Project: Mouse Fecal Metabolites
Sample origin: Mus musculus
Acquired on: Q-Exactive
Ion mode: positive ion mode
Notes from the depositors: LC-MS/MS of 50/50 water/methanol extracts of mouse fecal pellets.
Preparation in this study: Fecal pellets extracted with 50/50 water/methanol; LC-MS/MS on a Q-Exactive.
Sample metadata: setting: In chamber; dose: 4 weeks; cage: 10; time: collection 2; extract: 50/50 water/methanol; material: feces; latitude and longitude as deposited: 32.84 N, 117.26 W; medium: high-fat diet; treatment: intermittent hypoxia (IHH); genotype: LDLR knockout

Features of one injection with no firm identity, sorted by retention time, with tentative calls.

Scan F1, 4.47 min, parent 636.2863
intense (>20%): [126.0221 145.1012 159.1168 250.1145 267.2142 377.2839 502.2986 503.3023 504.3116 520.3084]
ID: Fragments with one fitting formula: 159.1168 C12H15+, 145.1012 C11H13+.

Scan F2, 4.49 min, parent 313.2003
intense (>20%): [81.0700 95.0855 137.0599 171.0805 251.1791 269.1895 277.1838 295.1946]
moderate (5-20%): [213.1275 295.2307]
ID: Ion formula probably C17H29O5+.
Fragment ions: 81.0700 C6H9+ | 95.0855 C7H11+ | 137.0599 C8H9O2+ | 171.0805 C12H11O+ | 213.1275 C15H17O+

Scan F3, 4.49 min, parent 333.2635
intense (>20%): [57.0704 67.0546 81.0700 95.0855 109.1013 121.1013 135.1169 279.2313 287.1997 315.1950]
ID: Ion C18H37O5+, likely [M+H]+ of C18H36O5; structure open. Class: Fatty Acyls.
Chance of each structure for C18H36O5 [M+H]+: 0.09 9,11,12-trihydroxyoctadecanoic acid, CCCCCCC(O)C(O)CC(O)CCCCCCCC(=O)O | 0.06 10,11,12-trihydroxyoctadecanoic acid, CCCCCCC(O)C(O)C(O)CCCCCCCCC(=O)O | 0.05 9,10,12-trihydroxyoctadecanoic acid, CCCCCCC(O)CC(O)C(O)CCCCCCCC(=O)O | 0.80 none of these
Fragment ions: 57.0704 C4H9+ | 67.0546 C5H7+ | 81.0700 C6H9+ | 95.0855 C7H11+ | 109.1013 C8H13+ | 121.1013 C9H13+ | 135.1169 C10H15+ | 279.2313 C18H31O2+ (3 H2O lost)

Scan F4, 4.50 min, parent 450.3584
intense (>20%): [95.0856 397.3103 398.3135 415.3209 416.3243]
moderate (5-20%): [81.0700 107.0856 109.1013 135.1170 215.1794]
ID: Ion C27H48NO4+, likely [M+NH4]+ of C27H44O4; structure open. Class: Steroids and steroid derivatives.
Chance of each structure for C27H44O4 [M+NH4]+: 0.17 3beta,7alpha-Dihydroxy-5-cholestenoate, CC(CCCC(C)C1CCC2C3C(O)C=C4CC(O)CCC4(C)C3CCC12C)C(=O)O | 0.03 CC(CCCC(C)C1CCC2C3=CCC4CC(O)CCC4(C)C3CC(O)C21C)C(=O)O (in silico) | 0.80 none of these
Fragment ions: 81.0700 C6H9+ | 95.0856 C7H11+ | 107.0856 C8H11+ | 109.1013 C8H13+ | 135.1170 C10H15+ | 215.1794 C16H23+ | 397.3103 C27H41O2+ (2 H2O + NH3 lost) | 415.3209 C27H43O3+ (H2O + NH3 lost)

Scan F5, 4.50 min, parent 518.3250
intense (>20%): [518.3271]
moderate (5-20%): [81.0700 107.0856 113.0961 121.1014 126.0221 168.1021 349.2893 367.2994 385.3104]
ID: Fragments with one fitting formula: 121.1014 C9H13+, 107.0856 C8H11+, 81.0700 C6H9+.

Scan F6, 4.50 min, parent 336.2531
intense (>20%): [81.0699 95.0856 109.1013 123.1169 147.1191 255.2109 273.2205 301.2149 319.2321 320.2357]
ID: Ion C20H34NO3+, likely [M+NH4]+ of C20H30O3; structure open. Class: Prenol lipids.
Chance of each structure for C20H30O3 [M+NH4]+: 0.45 Isosteviol, CC12CCC3C(CCC4C(C)(C(=O)O)CCCC34C)(CC1=O)C2 | 0.05 CC(C)C1=CC2(O)CCC3C(C)(C)CCCC34C(=O)OC24CC1 | 0.50 none of these
Fragment ions: 81.0699 C6H9+ | 95.0856 C7H11+ | 109.1013 C8H13+ | 123.1169 C9H15+ | 255.2109 C19H27+ (CH7NO3 lost) | 273.2205 C19H29O+ (CH5NO2 lost) | 301.2149 C20H29O2+ (H2O + NH3 lost)

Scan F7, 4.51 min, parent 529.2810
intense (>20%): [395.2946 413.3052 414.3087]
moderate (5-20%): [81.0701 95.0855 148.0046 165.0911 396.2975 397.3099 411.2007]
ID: Fragments with one fitting formula: 95.0855 C7H11+, 81.0701 C6H9+.

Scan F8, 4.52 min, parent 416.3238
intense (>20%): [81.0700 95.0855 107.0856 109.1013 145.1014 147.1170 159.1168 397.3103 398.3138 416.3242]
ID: Ion C27H43O3+, likely [M+H]+ of C27H42O3; structure open. What was isolated is the M+1 isotope of that ion.

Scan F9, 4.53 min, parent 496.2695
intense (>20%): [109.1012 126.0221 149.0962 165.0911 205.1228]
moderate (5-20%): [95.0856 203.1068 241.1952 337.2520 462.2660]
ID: Ranked ion formulas (unconfirmed): C26H42NO6S+ (96% of fragment height). Fragments with one fitting formula: 109.1012 C8H13+, 95.0856 C7H11+.

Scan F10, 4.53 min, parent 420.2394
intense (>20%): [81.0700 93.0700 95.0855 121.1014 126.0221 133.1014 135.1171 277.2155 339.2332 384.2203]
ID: Ion C20H38NO6S+, likely [M+H]+ of C20H37NO6S; structure open.
Fragment ions: 81.0700 C6H9+ | 93.0700 C7H9+ | 95.0855 C7H11+ | 121.1014 C9H13+ | 126.0221 C2H8NO3S+ | 133.1014 C10H13+ | 135.1171 C10H15+ | 277.2155 C18H29O2+ | 384.2203 C20H34NO4S+ (2 H2O lost)

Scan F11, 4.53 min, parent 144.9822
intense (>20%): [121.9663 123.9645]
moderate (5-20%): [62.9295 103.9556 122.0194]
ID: Likely inorganic or metal-containing ion.

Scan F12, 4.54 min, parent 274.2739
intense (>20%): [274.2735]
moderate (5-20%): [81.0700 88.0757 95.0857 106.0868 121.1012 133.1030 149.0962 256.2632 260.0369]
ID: The ion is C16H36NO2+.

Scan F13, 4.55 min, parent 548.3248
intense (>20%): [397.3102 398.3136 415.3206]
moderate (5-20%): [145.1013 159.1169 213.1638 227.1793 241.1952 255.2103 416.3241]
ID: Ion C27H50NO8S+, likely [M+NH4]+ of C27H46O8S; structure open.

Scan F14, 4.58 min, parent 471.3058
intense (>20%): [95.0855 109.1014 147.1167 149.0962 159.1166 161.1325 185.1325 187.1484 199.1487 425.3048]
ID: Ranked ion formulas (unconfirmed): C24H43N2O7+ (91% of fragment height). Fragments with one fitting formula: 161.1325 C12H17+, 159.1166 C12H15+, 147.1167 C11H15+, 109.1014 C8H13+, 95.0855 C7H11+.

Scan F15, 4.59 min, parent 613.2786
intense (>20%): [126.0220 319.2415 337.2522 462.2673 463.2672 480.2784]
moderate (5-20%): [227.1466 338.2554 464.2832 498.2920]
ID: [M+NH4]+ of C26H45NO10S2; a weak lead is 3-Sulfocholyltaurine, CC(CCC(=O)NCCS(=O)(=O)O)C1CCC2C3C(O)CC4CC(OS(=O)(=O)O)CCC4(C)C3CC(O)C12C or something close to it.
Chance of each structure for C26H45NO10S2 [M+NH4]+: 0.28 3-Sulfocholyltaurine, CC(CCC(=O)NCCS(=O)(=O)O)C1CCC2C3C(O)CC4CC(OS(=O)(=O)O)CCC4(C)C3CC(O)C12C | 0.14 CC(CCC(=O)NCCS(=O)(=O)O)C1CCC2C3C(OS(=O)(=O)O)CC4CC(O)CCC4(C)C3CC(O)C12C | 0.03 CC(CCC(=O)NCCS(=O)(=O)O)C1CCC2C3C(O)CC4CC(O)CCC4(C)C3CC(OS(=O)(=O)O)C12C (in silico) | 0.55 none of these
Fragment ions: 126.0220 C2H8NO3S+ | 227.1466 C13H23OS+ | 462.2673 C22H40NO9+ | 464.2832 C22H42NO9+ | 480.2784 C22H42NO10+ | 498.2920 C23H48NO6S2+

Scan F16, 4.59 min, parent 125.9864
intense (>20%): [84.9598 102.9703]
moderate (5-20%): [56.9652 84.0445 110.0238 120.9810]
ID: Reads as calcium adduct ion (CaC3H4NO2+).

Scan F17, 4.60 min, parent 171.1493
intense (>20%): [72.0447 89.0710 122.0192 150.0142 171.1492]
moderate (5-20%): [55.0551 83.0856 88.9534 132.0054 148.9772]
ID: Tentatively 3-Cyclohexyl-1,1-dimethylurea, CN(C)C(=O)NC1CCCCC1 (C9H18N2O, [M+H]+).
Chance of each structure for C9H18N2O [M+H]+: 0.62 3-Cyclohexyl-1,1-dimethylurea, CN(C)C(=O)NC1CCCCC1 | 0.38 none of these
Fragment ions: 55.0551 C4H7+ | 72.0447 C3H6NO+ (C6H13N lost) | 83.0856 C6H11+ (C3H8N2O lost) | 89.0710 C3H9N2O+ (C6H10 lost) | 171.1492 C9H19N2O+ (precursor)

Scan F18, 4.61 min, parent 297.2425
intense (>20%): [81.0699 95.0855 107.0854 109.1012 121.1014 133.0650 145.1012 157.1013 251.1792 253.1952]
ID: The ion is C18H33O3+.
Fragment ions: 81.0699 C6H9+ | 95.0855 C7H11+ | 107.0854 C8H11+ | 109.1012 C8H13+ | 121.1014 C9H13+ | 133.0650 C9H9O+ | 145.1012 C11H13+ | 157.1013 C12H13+

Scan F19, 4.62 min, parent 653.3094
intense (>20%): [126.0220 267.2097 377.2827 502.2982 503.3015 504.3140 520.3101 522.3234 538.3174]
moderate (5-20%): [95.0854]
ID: Ion formula probably C40H45O8+. Another ion of the same compound would help confirm this. Much of the strong signal is not assigned to this ion.

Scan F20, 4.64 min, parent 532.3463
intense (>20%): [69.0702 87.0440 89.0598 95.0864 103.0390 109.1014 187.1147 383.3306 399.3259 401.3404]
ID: Fragments with one fitting formula: 109.1014 C8H13+, 103.0390 C4H7O3+, 95.0864 C7H11+, 89.0598 C4H9O2+, 87.0440 C4H7O2+, 69.0702 C5H9+. Commonly read as 89.0598 (polyethylene glycol unit), though other structures fit.

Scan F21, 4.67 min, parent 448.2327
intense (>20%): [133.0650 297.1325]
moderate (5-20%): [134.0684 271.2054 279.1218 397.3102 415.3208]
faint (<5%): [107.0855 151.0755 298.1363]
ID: Ion C24H34NO7+, likely [M+NH4]+ of C24H30O7; structure open.
Fragment ions: 107.0855 C8H11+ | 133.0650 C9H9O+ | 151.0755 C9H11O2+ | 271.2054 C19H27O+ | 279.1218 C15H19O5+ | 297.1325 C15H21O6+

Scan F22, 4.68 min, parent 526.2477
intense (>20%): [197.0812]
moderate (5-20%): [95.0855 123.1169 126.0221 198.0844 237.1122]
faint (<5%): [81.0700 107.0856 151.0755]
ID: Fragments with one fitting formula: 123.1169 C9H15+, 95.0855 C7H11+.

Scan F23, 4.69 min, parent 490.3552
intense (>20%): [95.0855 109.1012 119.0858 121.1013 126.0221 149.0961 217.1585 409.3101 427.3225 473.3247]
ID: The ion is C29H48NO5+. A better scan would help confirm this.
Fragment ions: 95.0855 C7H11+ | 109.1012 C8H13+ | 119.0858 C9H11+ | 121.1013 C9H13+ | 149.0961 C10H13O+ | 217.1585 C15H21O+ | 409.3101 C28H41O2+ (CH7NO3 lost) | 427.3225 C28H43O3+ (CH5NO2 lost) | 473.3247 C29H45O5+ (NH3 lost)

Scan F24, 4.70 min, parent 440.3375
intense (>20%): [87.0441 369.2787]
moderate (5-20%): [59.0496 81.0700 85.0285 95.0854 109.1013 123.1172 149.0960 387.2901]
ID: Ion C25H46NO5+, likely [M+NH4]+ of C25H42O5; structure open. A better scan would help confirm this.
Chance of each structure for C25H42O5 [M+NH4]+: 0.05 CC(CC(C)C1CCC2C3C(O)CC4CC(O)CCC4(C)C3CC(O)C12C)C(=O)O | 0.03 CCC1C(O)C2C3CCC(C(C)CC(=O)O)C3(C)CC(O)C2C2(C)CCC(O)CC12 | 0.03 7-Methyl-cholic acid, CC(CCC(=O)O)C1CCC2C3C(CC(O)C12C)C1(C)CCC(O)CC1CC3(C)O | 0.89 none of these
Fragment ions: 59.0496 C3H7O+ | 81.0700 C6H9+ | 85.0285 C4H5O2+ | 87.0441 C4H7O2+ | 95.0854 C7H11+ | 109.1013 C8H13+ | 123.1172 C9H15+ | 149.0960 C10H13O+ | 369.2787 C25H37O2+ (H9NO3 lost) | 387.2901 C25H39O3+ (2 H2O + NH3 lost)

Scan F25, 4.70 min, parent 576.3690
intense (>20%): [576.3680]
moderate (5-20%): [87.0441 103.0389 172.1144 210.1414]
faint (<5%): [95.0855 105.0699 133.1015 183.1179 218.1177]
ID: Fragments with one fitting formula: 133.1015 C10H13+, 105.0699 C8H9+, 103.0389 C4H7O3+, 95.0855 C7H11+, 87.0441 C4H7O2+.

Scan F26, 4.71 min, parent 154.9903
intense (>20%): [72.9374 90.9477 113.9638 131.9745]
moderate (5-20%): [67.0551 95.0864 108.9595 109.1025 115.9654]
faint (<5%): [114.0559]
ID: Likely inorganic or metal-containing ion.

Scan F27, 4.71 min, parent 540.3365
intense (>20%): [104.1070 126.0221 184.0735 201.1640 379.2990 504.3140]
moderate (5-20%): [86.0965 95.0854 159.1167 505.3176]
ID: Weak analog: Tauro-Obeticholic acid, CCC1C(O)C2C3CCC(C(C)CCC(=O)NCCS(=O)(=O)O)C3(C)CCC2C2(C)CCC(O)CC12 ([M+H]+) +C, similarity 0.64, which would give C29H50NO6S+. Ranked ion formulas (unconfirmed): C29H50NO6S+ (95% of fragment height). Losses from the precursor: 2 H2O to 504.3140. Fragments with one fitting formula: 159.1167 C12H15+, 104.1070 C5H14NO+, 95.0854 C7H11+, 86.0965 C5H12N+. Commonly read as 104.1070 (choline), though other structures fit.

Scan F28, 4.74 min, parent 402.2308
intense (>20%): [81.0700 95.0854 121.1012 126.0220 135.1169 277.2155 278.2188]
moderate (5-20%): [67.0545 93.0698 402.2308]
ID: Tentatively the lipid FA 18:3;O amide of taurine (C20H35NO5S, [M+H]+).
Fragment ions: 67.0545 C5H7+ | 81.0700 C6H9+ | 93.0698 C7H9+ | 95.0854 C7H11+ | 121.1012 C9H13+ | 126.0220 C2H8NO3S+ | 135.1169 C10H15+ | 277.2155 C18H29O2+ | 402.2308 C20H36NO5S+ (precursor)

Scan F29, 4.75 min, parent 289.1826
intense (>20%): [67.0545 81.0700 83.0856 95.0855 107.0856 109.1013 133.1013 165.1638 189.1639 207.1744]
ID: Ranked ion formulas (unconfirmed): C15H29O3S+ (100% of fragment height). If C15H29O3S+: fragments: 207.1744 C14H23O+, 189.1639 C14H21+, 165.1638 C12H21+, 133.1013 C10H13+, 109.1013 C8H13+, 107.0856 C8H11+, 95.0855 C7H11+, 83.0856 C6H11+, 81.0700 C6H9+, 67.0545 C5H7+.

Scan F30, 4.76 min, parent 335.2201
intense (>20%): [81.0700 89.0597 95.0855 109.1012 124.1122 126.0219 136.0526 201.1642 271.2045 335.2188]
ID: Losses from the precursor: CH2O2 + H2O to 271.2045. Fragments with one fitting formula: 124.1122 C8H14N+, 109.1012 C8H13+, 95.0855 C7H11+, 89.0597 C4H9O2+, 81.0700 C6H9+. Commonly read as 89.0597 (polyethylene glycol unit), though other structures fit.
